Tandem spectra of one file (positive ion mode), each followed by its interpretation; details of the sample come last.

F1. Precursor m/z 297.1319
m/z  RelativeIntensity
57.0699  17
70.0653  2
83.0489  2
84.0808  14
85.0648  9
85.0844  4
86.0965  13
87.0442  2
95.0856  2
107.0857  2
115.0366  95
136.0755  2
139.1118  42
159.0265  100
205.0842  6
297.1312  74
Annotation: Low-mass fragments fit 139.1118 C9H15O+, 86.0965 C5H12N+, 85.0648 C5H9O+, 84.0808 C5H10N+, 57.0699 C4H9+. Retention time: 291 s.

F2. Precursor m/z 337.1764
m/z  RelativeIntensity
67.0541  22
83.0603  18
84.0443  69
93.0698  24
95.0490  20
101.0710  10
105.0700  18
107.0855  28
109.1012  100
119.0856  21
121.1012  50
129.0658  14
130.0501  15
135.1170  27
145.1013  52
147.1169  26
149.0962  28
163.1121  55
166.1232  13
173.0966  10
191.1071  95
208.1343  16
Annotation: Likely formula C17H24N2O5 ([M+H]+, ion C17H25N2O5+). Confidence 0.74. Retention time: 291 s.
Annotated peaks: 67.0541: C5H7+; 83.0603: C4H7N2+; 84.0443: C4H6NO+; 93.0698: C7H9+; 95.0490: C6H7O+; 101.0710: C4H9N2O+; 105.0700: C8H9+; 107.0855: C8H11+; 109.1012: C8H13+; 119.0856: C9H11+; 121.1012: C9H13+; 129.0658: C5H9N2O2+; 130.0501: C5H8NO3+; 135.1170: C10H15+; 145.1013: C11H13+ (loss of C6H12N2O5); 147.1169: C11H15+ (loss of C6H10N2O5); 149.0962: C10H13O+ (loss of C7H12N2O4); 163.1121: C11H15O+ (loss of C6H10N2O4); 166.1232: C10H16NO+ (loss of C7H9NO4); 173.0966: C12H13O+ (loss of C5H12N2O4); 191.1071: C12H15O2+ (loss of C5H10N2O3); 208.1343: C12H18NO2+ (loss of C5H7NO3)

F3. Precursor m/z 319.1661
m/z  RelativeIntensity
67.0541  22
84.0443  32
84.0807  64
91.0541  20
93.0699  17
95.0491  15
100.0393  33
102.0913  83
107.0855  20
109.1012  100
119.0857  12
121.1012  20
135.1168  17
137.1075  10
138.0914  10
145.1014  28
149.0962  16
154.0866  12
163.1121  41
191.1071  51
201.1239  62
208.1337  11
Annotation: Best ion formula, uncertain: C17H23N2O4+. Confidence 0.62. Retention time: 291 s.
Annotated peaks: 67.0541: C5H7+; 84.0443: C4H6NO+; 84.0807: C5H10N+; 91.0541: C7H7+; 93.0699: C7H9+; 95.0491: C6H7O+; 100.0393: C4H6NO2+; 102.0913: C5H12NO+; 107.0855: C8H11+; 109.1012: C8H13+; 119.0857: C9H11+; 121.1012: C9H13+ (loss of C8H10N2O4); 135.1168: C10H15+ (loss of C7H8N2O4); 137.1075: C8H13N2+ (loss of C9H10O4); 138.0914: C8H12NO+ (loss of C9H11NO3); 145.1014: C11H13+ (loss of C6H10N2O4); 149.0962: C10H13O+ (loss of C7H10N2O3); 154.0866: C8H12NO2+ (loss of C9H11NO2); 163.1121: C11H15O+ (loss of C6H8N2O3); 191.1071: C12H15O2+ (loss of C5H8N2O2); 201.1239: C9H17N2O3+ (loss of C8H6O); 208.1337: C12H18NO2+ (loss of C5H5NO2)
Ranked candidates: Terragine B, O=C(Cc1ccccc1)N(O)CCCCCN1C(=O)CCC1=O as [M+H]+ (29%); legonoxamine B, O=C(O)CCC(=O)NCCCCCN(O)C(=O)Cc1ccccc1 as [M+H-H2O]+ (4%); other (67%)

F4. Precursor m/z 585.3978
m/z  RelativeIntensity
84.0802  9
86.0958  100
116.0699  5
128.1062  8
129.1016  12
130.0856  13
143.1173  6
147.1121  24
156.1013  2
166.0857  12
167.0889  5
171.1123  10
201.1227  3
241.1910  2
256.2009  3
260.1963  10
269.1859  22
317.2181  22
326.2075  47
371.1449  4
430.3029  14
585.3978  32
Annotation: Best ion formula, uncertain: C28H53N6O7+. Confidence 0.82. Retention time: 292 s.
Annotated peaks: 84.0802: C5H10N+; 86.0958: C5H12N+; 116.0699: C5H10NO2+; 128.1062: C7H14NO+; 129.1016: C6H13N2O+; 130.0856: C6H12NO2+; 143.1173: C7H15N2O+; 147.1121: C6H15N2O2+; 166.0857: C9H12NO2+; 171.1123: C8H15N2O2+; 260.1963: C12H26N3O3+; 269.1859: C14H25N2O3+; 317.2181: C14H29N4O4+; 326.2075: C16H28N3O4+; 430.3029: C20H40N5O5+ (loss of C8H13NO2); 585.3978: C28H53N6O7+ (precursor)

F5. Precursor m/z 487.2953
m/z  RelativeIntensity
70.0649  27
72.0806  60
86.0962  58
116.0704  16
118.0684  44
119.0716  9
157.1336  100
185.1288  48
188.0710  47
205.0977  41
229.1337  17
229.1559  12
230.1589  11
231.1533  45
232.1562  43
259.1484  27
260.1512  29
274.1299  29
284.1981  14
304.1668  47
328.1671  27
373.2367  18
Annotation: Low-mass fragments fit 157.1336 C8H17N2O+, 116.0704 C5H10NO2+, 86.0962 C5H12N+, 72.0806 C4H10N+, 70.0649 C4H8N+. Retention time: 292 s.

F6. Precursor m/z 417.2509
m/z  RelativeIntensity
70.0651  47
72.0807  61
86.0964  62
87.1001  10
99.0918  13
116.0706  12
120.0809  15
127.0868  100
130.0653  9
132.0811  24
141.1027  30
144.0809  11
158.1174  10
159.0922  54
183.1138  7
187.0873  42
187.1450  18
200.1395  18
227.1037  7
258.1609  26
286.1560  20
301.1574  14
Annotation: [M+H]+ of C22H32N4O4; a weak lead is CC(C)CC(NC(=O)C(N)C(C)C)C(=O)NC(Cc1c[nH]c2ccccc12)C(=O)O or something close to it. Confidence 0.52. Retention time: 292 s.
Annotated peaks: 70.0651: C4H8N+; 72.0807: C4H10N+; 86.0964: C5H12N+; 99.0918: C5H11N2+; 116.0706: C5H10NO2+; 120.0809: C8H10N+; 127.0868: C6H11N2O+; 130.0653: C9H8N+; 132.0811: C9H10N+; 141.1027: C7H13N2O+; 144.0809: C10H10N+; 158.1174: C8H16NO2+; 159.0922: C10H11N2+; 183.1138: C9H15N2O2+; 187.0873: C11H11N2O+; 187.1450: C9H19N2O2+; 200.1395: C9H18N3O2+; 227.1037: C10H15N2O4+ (loss of C12H18N2); 258.1609: C15H20N3O+ (loss of C7H13NO3); 286.1560: C16H20N3O2+ (loss of C6H13NO2); 301.1574: C20H19N3+•
Ranked candidates for C22H32N4O4 [M+H]+: CC(C)CC(NC(=O)C(N)C(C)C)C(=O)NC(Cc1c[nH]c2ccccc12)C(=O)O (13%); CCC(C)C(NC(=O)C(N)C(C)C)C(=O)NC(Cc1c[nH]c2ccccc12)C(=O)O (5%); other (82%)

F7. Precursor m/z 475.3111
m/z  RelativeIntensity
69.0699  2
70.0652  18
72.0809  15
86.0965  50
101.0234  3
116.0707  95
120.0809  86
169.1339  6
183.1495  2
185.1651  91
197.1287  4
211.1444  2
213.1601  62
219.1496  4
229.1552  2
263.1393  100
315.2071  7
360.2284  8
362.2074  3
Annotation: Low-mass fragments fit 169.1339 C9H17N2O+, 120.0809 C8H10N+, 116.0707 C5H10NO2+, 86.0965 C5H12N+, 72.0809 C4H10N+, 70.0652 C4H8N+. Retention time: 294 s.

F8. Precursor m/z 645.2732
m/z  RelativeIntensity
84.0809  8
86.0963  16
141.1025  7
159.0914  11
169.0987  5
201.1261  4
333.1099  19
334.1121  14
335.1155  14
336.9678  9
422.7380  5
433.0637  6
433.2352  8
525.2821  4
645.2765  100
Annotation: Low-mass fragments fit 159.0914 C10H11N2+, 141.1025 C7H13N2O+, 86.0963 C5H12N+, 84.0809 C5H10N+. Retention time: 294 s.

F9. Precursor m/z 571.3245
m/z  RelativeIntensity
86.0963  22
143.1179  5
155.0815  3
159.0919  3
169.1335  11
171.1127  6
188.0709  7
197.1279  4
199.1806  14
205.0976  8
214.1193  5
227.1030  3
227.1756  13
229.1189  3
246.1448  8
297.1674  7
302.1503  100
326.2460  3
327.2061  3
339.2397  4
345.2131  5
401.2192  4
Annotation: Best ion formula, uncertain: C29H43N6O6+. Confidence 0.63. Retention time: 295 s.
Annotated peaks: 86.0963: C5H12N+; 143.1179: C7H15N2O+; 169.1335: C9H17N2O+; 171.1127: C8H15N2O2+; 188.0709: C11H10NO2+; 199.1806: C11H23N2O+; 205.0976: C11H13N2O2+; 214.1193: C9H16N3O3+; 227.1756: C12H23N2O2+; 246.1448: C10H20N3O4+; 297.1674: C12H21N6O3+; 302.1503: C16H20N3O3+; 345.2131: C15H29N4O5+; 401.2192: C21H29N4O4+ (loss of C8H14N2O2)

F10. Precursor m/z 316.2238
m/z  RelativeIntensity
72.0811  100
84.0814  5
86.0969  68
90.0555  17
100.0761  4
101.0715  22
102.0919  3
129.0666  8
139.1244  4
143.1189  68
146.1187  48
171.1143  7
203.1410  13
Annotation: Best ion formula, uncertain: C15H30N3O4+. The call may need more than this one scan. Confidence 0.79. Retention time: 295 s.
Annotated peaks: 72.0811: C4H10N+; 84.0814: C5H10N+; 86.0969: C5H12N+; 90.0555: C3H8NO2+; 100.0761: C5H10NO+; 101.0715: C4H9N2O+; 129.0666: C5H9N2O2+ (loss of C10H21NO2); 143.1189: C7H15N2O+ (loss of C8H15NO3); 203.1410: C12H17N3+•
Ranked candidates for C15H29N3O4 [M+H]+: CC(C)C(N)C(=O)NC(C(=O)NC(C(=O)O)C(C)C)C(C)C (28%); other (72%)

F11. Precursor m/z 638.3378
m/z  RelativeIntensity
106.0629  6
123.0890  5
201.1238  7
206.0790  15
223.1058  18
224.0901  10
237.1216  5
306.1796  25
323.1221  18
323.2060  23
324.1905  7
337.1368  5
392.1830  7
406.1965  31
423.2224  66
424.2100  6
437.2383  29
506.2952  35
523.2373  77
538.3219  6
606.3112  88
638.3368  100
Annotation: Losses from the precursor: CH4O to 606.3112, C5H8O4 to 506.2952. Retention time: 296 s.

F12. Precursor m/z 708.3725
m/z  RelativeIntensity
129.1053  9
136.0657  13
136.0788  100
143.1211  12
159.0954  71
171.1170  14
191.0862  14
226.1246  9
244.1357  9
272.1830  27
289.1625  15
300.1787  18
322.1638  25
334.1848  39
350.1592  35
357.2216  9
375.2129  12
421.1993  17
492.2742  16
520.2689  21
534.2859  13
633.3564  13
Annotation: Best ion formula, uncertain: C36H50N7O8+. Confidence 0.63. Retention time: 297 s.
Annotated peaks: 171.1170: C13H15+; 191.0862: C15H11+; 272.1830: C10H22N7O2+; 289.1625: C10H21N6O4+; 300.1787: C11H22N7O3+; 350.1592: C18H24NO6+; 357.2216: C26H29O+; 421.1993: C22H25N6O3+; 492.2742: C30H38NO5+

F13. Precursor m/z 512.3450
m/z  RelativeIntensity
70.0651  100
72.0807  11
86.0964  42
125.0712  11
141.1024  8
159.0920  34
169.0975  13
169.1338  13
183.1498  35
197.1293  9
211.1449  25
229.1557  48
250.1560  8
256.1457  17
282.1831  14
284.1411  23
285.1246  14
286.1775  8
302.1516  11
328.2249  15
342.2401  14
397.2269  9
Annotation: Best ion formula, uncertain: C25H46N5O6+. Confidence 0.58. Retention time: 297 s.
Annotated peaks: 70.0651: C4H8N+; 72.0807: C4H10N+; 86.0964: C5H12N+; 125.0712: C6H9N2O+; 141.1024: C7H13N2O+; 159.0920: C10H11N2+; 169.0975: C8H13N2O2+; 169.1338: C9H17N2O+; 183.1498: C10H19N2O+; 197.1293: C10H17N2O2+; 211.1449: C11H19N2O2+; 229.1557: C11H21N2O3+; 250.1560: C13H20N3O2+; 282.1831: C16H26O4+•

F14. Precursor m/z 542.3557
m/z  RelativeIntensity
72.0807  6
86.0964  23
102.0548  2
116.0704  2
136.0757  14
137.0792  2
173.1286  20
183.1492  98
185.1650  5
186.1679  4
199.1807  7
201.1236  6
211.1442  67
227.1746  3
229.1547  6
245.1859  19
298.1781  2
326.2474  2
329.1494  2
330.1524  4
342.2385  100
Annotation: Best ion formula, uncertain: C26H48N5O7+. Confidence 0.82. Retention time: 298 s.
Annotated peaks: 72.0807: C4H10N+; 86.0964: C5H12N+; 136.0757: C8H10NO+; 173.1286: C8H17N2O2+; 183.1492: C10H19N2O+; 185.1650: C10H21N2O+; 199.1807: C11H23N2O+; 201.1236: C9H17N2O3+; 211.1442: C11H19N2O2+; 229.1547: C11H21N2O3+; 245.1859: C12H25N2O3+; 342.2385: C17H32N3O4+

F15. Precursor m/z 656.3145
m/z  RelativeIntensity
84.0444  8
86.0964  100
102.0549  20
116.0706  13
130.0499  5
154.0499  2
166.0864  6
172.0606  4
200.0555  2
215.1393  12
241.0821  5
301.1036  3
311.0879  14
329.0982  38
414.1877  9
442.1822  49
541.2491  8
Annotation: Likely formula C29H45N5O12 ([M+H]+, ion C29H46N5O12+). Confidence 0.77. Retention time: 299 s.
Annotated peaks: 84.0444: C4H6NO+; 86.0964: C5H12N+; 102.0549: C4H8NO2+; 116.0706: C5H10NO2+; 130.0499: C5H8NO3+; 166.0864: C9H12NO2+; 215.1393: C10H19N2O3+; 241.0821: C10H13N2O5+; 311.0879: C13H15N2O7+; 329.0982: C13H17N2O8+; 414.1877: C18H28N3O8+; 442.1822: C19H28N3O9+; 541.2491: C24H37N4O10+ (loss of C5H9NO2)

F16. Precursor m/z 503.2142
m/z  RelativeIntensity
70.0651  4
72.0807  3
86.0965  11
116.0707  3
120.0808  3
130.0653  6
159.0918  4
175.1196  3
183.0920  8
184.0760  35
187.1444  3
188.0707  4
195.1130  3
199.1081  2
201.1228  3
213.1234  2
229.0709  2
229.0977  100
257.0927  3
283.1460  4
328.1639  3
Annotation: Tentative formulas, best first: C24H31N4O8+, score 0.16. Low-mass fragments fit 130.0653 C9H8N+, 86.0965 C5H12N+. Retention time: 299 s.

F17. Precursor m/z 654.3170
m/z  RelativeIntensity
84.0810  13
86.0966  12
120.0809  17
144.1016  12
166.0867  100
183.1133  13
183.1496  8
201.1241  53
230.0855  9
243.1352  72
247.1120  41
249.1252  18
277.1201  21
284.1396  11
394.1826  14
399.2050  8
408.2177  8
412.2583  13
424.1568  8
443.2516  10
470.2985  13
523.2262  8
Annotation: Low-mass fragments fit 166.0867 C9H12NO2+, 120.0809 C8H10N+, 86.0966 C5H12N+, 84.0810 C5H10N+. Retention time: 301 s.

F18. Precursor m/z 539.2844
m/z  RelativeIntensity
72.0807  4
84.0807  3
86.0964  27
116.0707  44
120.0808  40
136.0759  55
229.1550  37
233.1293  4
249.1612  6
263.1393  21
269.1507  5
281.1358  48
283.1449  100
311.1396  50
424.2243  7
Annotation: Best ion formula, uncertain: C24H44KN4O7+. This ion alone may not settle the call. Confidence 0.72. Retention time: 301 s.
Annotated peaks: 72.0807: C4H10N+; 86.0964: C5H12N+; 116.0707: C5H10NO2+; 120.0808: C8H10N+; 136.0759: C8H10NO+; 229.1550: C11H21N2O3+; 233.1293: C13H17N2O2+; 249.1612: C14H26KO+; 263.1393: C14H19N2O3+

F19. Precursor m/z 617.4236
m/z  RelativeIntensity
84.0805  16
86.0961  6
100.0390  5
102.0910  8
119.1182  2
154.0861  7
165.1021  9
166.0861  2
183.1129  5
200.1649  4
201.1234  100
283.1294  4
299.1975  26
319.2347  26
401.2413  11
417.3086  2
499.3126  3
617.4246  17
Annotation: [M+H]+ of C29H56N6O8; a weak lead is CCCCCC(=O)N(O)CCCCCNC(=O)CCC(=O)N(O)CCCCCNC(=O)CCC(=O)N(O)CCCCCN or something close to it. Likely class: Fatty Acyls. Confidence 0.52. Retention time: 301 s.
Annotated peaks: 84.0805: C5H10N+; 86.0961: C5H12N+; 100.0390: C4H6NO2+; 102.0910: C5H12NO+; 154.0861: C8H12NO2+; 165.1021: C9H13N2O+; 183.1129: C9H15N2O2+; 201.1234: C9H17N2O3+; 319.2347: C14H31N4O4+; 617.4246: C29H57N6O8+ (precursor)
Ranked candidates for C29H56N6O8 [M+H]+: CCCCCC(=O)N(O)CCCCCNC(=O)CCC(=O)N(O)CCCCCNC(=O)CCC(=O)N(O)CCCCCN (18%); other (82%)

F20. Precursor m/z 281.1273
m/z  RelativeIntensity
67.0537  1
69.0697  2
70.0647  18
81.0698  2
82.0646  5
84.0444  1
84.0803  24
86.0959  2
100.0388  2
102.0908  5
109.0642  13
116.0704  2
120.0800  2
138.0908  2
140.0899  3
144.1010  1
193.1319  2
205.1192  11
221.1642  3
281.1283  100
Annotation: Low-mass fragments fit 116.0704 C5H10NO2+, 100.0388 C4H6NO2+, 86.0959 C5H12N+, 84.0803 C5H10N+, 84.0444 C4H6NO+, 82.0646 C5H8N+, 81.0698 C6H9+, 70.0647 C4H8N+, 69.0697 C5H9+, 67.0537 C5H7+. Retention time: 301 s.

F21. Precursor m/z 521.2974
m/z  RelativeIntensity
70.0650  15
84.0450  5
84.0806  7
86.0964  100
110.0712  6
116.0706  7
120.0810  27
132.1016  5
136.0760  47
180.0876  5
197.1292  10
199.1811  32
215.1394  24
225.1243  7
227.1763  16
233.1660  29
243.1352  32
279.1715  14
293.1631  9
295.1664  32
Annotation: Likely formula C26H40N4O7 ([M+H]+, ion C26H41N4O7+). Confidence 0.88. Retention time: 302 s.
Annotated peaks: 70.0650: C4H8N+; 84.0450: C4H6NO+; 84.0806: C5H10N+; 86.0964: C5H12N+; 110.0712: C5H8N3+; 116.0706: C5H10NO2+; 120.0810: C8H10N+; 132.1016: C6H14NO2+; 136.0760: C8H10NO+; 180.0876: C6H14NO5+; 197.1292: C10H17N2O2+; 199.1811: C11H23N2O+; 215.1394: C10H19N2O3+; 225.1243: C11H17N2O3+; 227.1763: C12H23N2O2+; 279.1715: C15H23N2O3+; 295.1664: C15H23N2O4+

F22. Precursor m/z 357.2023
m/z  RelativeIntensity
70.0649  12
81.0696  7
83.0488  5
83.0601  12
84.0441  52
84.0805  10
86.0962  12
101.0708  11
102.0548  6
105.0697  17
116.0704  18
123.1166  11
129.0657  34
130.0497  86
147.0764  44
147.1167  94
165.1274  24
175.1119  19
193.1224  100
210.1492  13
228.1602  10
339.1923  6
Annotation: Best ion formula, uncertain: C17H29N2O6+. Confidence 0.51. Retention time: 302 s.
Annotated peaks: 70.0649: C4H8N+; 81.0696: C6H9+; 83.0488: C5H7O+; 83.0601: C4H7N2+; 84.0441: C4H6NO+; 84.0805: C5H10N+; 86.0962: C5H12N+; 101.0708: C4H9N2O+; 102.0548: C4H8NO2+; 105.0697: C8H9+; 116.0704: C5H10NO2+; 123.1166: C9H15+; 129.0657: C5H9N2O2+; 130.0497: C5H8NO3+; 147.0764: C5H11N2O3+; 147.1167: C11H15+; 165.1274: C11H17O+ (loss of C6H12N2O5); 175.1119: C12H15O+ (loss of C5H14N2O5); 193.1224: C12H17O2+ (loss of C5H12N2O4); 210.1492: C12H20NO2+ (loss of C5H9NO4); 228.1602: C12H22NO3+ (loss of C5H7NO3); 339.1923: C17H27N2O5+ (loss of H2O)

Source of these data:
Source: Streptomyces coelicolor
Instrument: Orbitrap ID-X
Extract: butanol
Method: Orbitrap ID-X LC-MS/MS
Title: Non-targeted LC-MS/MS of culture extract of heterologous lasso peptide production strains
